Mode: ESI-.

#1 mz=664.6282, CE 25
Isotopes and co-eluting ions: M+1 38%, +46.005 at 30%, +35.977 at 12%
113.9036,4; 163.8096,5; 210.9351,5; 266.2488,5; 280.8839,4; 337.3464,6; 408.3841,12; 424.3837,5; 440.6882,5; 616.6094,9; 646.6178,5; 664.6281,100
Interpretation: Ion formula probably C42H82NO4-. Elutes at 877 s.

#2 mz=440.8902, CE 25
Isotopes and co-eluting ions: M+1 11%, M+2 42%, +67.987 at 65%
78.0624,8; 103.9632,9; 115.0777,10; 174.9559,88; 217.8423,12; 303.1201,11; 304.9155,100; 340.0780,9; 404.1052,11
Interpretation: Reads as inorganic or metal-containing ion. Elutes at 889 s.

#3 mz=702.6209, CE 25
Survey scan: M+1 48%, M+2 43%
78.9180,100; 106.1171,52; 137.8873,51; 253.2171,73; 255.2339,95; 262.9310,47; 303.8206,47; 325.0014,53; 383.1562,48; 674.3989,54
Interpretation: Ion formula probably C42H85ClNO4-. Another ion of the same compound would help confirm this. Much of the strong signal is not assigned to this ion. Elutes at 873 s.

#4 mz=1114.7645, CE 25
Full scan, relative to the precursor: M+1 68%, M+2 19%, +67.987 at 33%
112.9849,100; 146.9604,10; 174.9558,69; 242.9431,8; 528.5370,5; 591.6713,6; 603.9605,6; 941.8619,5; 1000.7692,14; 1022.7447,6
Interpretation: Likely the lipid Hex2Cer 44:1;O2 (C56H107NO13, [M+CF3COO]-). Another ion of the same compound would help confirm this. Elutes at 886 s.
Peaks: 112.9849 C2F3O2-; 242.9431 C4FO11-

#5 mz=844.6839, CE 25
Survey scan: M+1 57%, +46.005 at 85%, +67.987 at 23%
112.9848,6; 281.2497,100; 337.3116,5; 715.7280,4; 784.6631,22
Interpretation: Ion formula probably C48H95NO8P-. A better scan would help confirm this. Elutes at 879 s.
Peaks: 281.2497 C18H33O2-; 337.3116 C22H41O2-; 784.6631 C46H91NO6P- (C2H4O2 lost)

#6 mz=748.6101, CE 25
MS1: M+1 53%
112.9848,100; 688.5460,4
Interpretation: Composition C43H83NNaO7-; not identified further. Another ion of the same compound would help confirm this. Elutes at 876 s.

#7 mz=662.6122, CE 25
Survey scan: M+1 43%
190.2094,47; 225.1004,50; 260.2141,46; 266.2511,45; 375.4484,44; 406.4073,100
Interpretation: Ion formula probably C42H80NO4-. Another ion of the same compound would help confirm this. Elutes at 879 s.

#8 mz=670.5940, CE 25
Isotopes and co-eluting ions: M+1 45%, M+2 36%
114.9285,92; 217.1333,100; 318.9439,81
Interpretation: Composition C41H81ClNO3-; not identified further. Another ion of the same compound would help confirm this. Much of the strong signal is not assigned to this ion. Elutes at 882 s.

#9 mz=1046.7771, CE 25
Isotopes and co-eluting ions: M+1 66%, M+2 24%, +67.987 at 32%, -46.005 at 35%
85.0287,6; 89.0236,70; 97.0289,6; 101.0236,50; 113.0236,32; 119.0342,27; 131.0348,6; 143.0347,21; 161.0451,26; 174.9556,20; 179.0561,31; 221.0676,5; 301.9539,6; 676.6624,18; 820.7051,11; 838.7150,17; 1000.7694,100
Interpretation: Ion formula probably C57H108NO15-. Another ion of the same compound would help confirm this. Elutes at 884 s.
Peaks: 97.0289 C5H5O2-; 131.0348 C5H7O4-; 143.0347 C6H7O4-; 161.0451 C6H9O5-; 179.0561 C6H11O6-; 221.0676 C8H13O7-; 676.6624 C44H86NO3-; 820.7051 C50H94NO7-; 838.7150 C50H96NO8-; 1000.7694 C56H106NO13- (CH2O2 lost)

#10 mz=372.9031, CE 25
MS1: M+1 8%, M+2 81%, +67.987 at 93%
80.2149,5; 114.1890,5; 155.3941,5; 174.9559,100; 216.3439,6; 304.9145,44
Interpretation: Reads as inorganic or metal-containing ion. A better scan would help confirm this. Elutes at 886 s.

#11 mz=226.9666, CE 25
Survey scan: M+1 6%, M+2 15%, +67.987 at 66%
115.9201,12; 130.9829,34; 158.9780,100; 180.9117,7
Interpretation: Reads as inorganic or metal-containing ion. Elutes at 889 s.

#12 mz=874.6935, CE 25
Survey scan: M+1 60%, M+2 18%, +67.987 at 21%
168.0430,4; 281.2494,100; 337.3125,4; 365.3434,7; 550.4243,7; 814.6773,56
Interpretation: Tentatively the lipid PC O-40:1 (C48H96NO7P, [M+HCOO]-). Elutes at 875 s.
Peaks: 168.0430 C4H11NO4P-; 281.2494 C18H33O2-; 337.3125 C22H41O2-; 365.3434 C24H45O2-; 550.4243 C29H61NO6P-

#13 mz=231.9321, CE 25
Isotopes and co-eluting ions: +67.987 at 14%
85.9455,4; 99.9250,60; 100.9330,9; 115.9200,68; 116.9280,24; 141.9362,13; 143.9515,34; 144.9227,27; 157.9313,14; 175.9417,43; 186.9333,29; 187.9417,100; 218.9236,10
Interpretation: Reads as inorganic or metal-containing ion. Elutes at 886 s.

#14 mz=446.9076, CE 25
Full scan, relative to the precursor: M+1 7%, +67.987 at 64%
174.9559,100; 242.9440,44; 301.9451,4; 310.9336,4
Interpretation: Reads as inorganic or metal-containing ion. Elutes at 874 s.

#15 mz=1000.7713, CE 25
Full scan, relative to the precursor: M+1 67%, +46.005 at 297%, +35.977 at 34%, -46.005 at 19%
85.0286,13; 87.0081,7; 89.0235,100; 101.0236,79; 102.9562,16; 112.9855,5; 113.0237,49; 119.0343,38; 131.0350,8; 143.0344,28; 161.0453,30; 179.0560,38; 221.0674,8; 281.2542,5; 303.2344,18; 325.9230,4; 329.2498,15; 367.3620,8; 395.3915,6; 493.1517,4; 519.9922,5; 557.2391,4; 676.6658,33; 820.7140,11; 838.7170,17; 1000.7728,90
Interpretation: Composition C56H106NO13-; not identified further. Elutes at 885 s.

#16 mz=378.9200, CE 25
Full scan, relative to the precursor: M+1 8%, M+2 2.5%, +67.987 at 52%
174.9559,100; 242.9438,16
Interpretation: Reads as inorganic or metal-containing ion. Elutes at 876 s.

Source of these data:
Organism or sample type: Homo sapiens
Acquired on: ABI Sciex 6600 TripleTOF
Material: Cultured cells
Genotype: circLARP2 knockout
Strain: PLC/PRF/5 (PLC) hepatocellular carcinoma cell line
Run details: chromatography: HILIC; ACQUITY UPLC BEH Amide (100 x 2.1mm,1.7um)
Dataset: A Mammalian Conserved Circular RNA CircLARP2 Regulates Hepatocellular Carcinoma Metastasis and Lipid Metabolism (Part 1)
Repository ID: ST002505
